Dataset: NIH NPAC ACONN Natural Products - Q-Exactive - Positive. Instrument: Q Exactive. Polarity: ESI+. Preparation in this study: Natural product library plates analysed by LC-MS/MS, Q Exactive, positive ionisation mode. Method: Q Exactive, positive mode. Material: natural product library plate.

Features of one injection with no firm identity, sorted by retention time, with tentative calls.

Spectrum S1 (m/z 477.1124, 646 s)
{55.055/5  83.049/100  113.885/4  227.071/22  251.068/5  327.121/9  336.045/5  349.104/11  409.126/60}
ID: Low-mass fragments fit 83.049 C5H7O+. Formula candidates: C20H26N2NaO6S2+ (84% of fragment height).

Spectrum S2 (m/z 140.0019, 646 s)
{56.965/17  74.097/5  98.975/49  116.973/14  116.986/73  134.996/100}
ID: Likely inorganic or metal-containing ion. Estimated probability 0.80.

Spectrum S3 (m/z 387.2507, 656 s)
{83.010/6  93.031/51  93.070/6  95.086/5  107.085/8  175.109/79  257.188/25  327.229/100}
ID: Ion C22H36NaO4+, likely [M+Na]+ of C22H36O4; structure open. Estimated probability 0.85.
Annotated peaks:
  83.010 = C2H4NaO2+
  93.031 = C4H6NaO+
  93.070 = C7H9+
  95.086 = C7H11+
  107.085 = C8H11+
  175.109 = C10H16NaO+
  257.188 = C16H26NaO+
  327.229 = C20H32NaO2+

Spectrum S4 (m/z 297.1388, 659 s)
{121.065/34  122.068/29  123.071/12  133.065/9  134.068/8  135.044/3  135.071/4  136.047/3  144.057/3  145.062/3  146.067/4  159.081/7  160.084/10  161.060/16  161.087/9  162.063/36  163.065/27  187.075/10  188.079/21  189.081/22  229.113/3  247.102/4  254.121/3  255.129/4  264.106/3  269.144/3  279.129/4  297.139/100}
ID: Mass differences fit H2O to 279.129, C2H2O to 255.129.

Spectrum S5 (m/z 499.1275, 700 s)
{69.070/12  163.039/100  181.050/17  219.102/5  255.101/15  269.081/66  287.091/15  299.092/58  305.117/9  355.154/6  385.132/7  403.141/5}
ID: Low-mass fragments fit 69.070 C5H9+. Formula candidates: C22H27O11S+ (84% of fragment height).

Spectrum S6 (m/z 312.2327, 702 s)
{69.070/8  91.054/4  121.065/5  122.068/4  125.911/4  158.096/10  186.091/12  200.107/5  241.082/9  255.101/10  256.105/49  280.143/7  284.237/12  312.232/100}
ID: Mass differences fit CO to 284.237. Low-mass fragments fit 158.096 C11H12N+, 121.065 C8H9O+, 91.054 C7H7+, 69.070 C5H9+.

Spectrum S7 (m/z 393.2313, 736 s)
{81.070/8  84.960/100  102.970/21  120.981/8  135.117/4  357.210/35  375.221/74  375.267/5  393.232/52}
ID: Mass differences fit H2O to 375.221, 2 H2O to 357.210. Low-mass fragments fit 81.070 C6H9+.

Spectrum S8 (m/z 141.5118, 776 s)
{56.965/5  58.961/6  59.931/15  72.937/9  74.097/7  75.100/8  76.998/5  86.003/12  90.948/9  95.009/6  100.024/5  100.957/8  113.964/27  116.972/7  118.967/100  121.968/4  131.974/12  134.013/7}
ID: Likely inorganic or metal-containing ion. Estimated probability 0.65.

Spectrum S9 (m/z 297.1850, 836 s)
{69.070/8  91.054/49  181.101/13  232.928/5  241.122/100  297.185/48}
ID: Tentatively 3-methoxy-5-(2-phenylethyl)-2-prenylphenol, COc1cc(CCc2ccccc2)cc(O)c1CC=C(C)C (C20H24O2, [M+H]+). Estimated probability 0.60.
Annotated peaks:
  69.070 = C5H9+
  91.054 = C7H7+
  181.101 = C14H13+
  241.122 = C16H17O2+
  297.185 = C20H25O2+ precursor
Chance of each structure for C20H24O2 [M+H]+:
  3-methoxy-5-(2-phenylethyl)-2-prenylphenol, COc1cc(CCc2ccccc2)cc(O)c1CC=C(C)C: 0.60
  COc1cc(CCc2ccccc2)c2c(c1)OC(C)(C)CC2: 0.03
  none of these: 0.37

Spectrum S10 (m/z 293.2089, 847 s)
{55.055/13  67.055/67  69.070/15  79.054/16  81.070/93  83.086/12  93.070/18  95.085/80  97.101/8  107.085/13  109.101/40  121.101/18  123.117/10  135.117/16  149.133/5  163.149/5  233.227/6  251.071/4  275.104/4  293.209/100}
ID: Low-mass fragments fit 123.117 C9H15+, 109.101 C8H13+, 97.101 C7H13+, 95.085 C7H11+, 93.070 C7H9+, 83.086 C6H11+, 81.070 C6H9+, 79.054 C6H7+, 69.070 C5H9+, 67.055 C5H7+, 55.055 C4H7+. Formula candidates: C16H30NaO3+ (92% of fragment height).

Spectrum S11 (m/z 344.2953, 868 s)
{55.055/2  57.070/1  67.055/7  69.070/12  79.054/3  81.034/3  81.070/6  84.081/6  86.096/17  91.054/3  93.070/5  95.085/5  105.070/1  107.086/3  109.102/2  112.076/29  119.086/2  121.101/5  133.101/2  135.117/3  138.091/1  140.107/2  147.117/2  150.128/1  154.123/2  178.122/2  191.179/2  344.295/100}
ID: A weak lead: FA 18:4 amide of piperidine, C23H37NO, [M+H]+. Estimated probability 0.57.
Annotated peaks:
  55.055 = C4H7+
  57.070 = C4H9+
  67.055 = C5H7+
  69.070 = C5H9+
  79.054 = C6H7+
  81.034 = C5H5O+
  81.070 = C6H9+
  84.081 = C5H10N+
  86.096 = C5H12N+
  91.054 = C7H7+
  93.070 = C7H9+
  95.085 = C7H11+
  105.070 = C8H9+
  107.086 = C8H11+
  109.102 = C8H13+
  112.076 = C6H10NO+
  119.086 = C9H11+
  121.101 = C9H13+
  133.101 = C10H13+
  135.117 = C10H15+
  138.091 = C8H12NO+
  140.107 = C8H14NO+
  147.117 = C11H15+
  150.128 = C10H16N+
  154.123 = C9H16NO+
  178.122 = C11H16NO+
  191.179 = C14H23+
  344.295 = C23H38NO+ precursor

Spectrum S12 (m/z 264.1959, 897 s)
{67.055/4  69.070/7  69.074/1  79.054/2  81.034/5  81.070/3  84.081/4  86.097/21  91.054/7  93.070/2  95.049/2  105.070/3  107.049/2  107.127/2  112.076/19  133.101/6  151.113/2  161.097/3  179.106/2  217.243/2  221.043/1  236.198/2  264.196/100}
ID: A weak lead: FA 11:3;O amide of piperidine, C16H25NO2, [M+H]+. Estimated probability 0.52.
Annotated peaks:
  67.055 = C5H7+
  69.070 = C5H9+
  79.054 = C6H7+
  81.034 = C5H5O+
  81.070 = C6H9+
  84.081 = C5H10N+
  86.097 = C5H12N+
  91.054 = C7H7+
  93.070 = C7H9+
  95.049 = C6H7O+
  105.070 = C8H9+
  107.049 = C7H7O+
  112.076 = C6H10NO+
  133.101 = C10H13+
  151.113 = C10H15O+
  161.097 = C11H13O+
  179.106 = C11H15O2+
  264.196 = C16H26NO2+ precursor

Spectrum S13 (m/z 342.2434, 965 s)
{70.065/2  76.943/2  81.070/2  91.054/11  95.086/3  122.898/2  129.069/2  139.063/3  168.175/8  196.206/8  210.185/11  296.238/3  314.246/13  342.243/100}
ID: Best ion formula, uncertain: C22H32NO2+. Estimated probability 0.76.
Annotated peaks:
  70.065 = C4H8N+
  81.070 = C6H9+
  91.054 = C7H7+
  95.086 = C7H11+
  129.069 = C10H9+
  139.063 = C7H9NO2+•
  168.175 = C11H22N+
  196.206 = C13H26N+
  210.185 = C13H24NO+
  296.238 = C21H30N+
  342.243 = C22H32NO2+ precursor
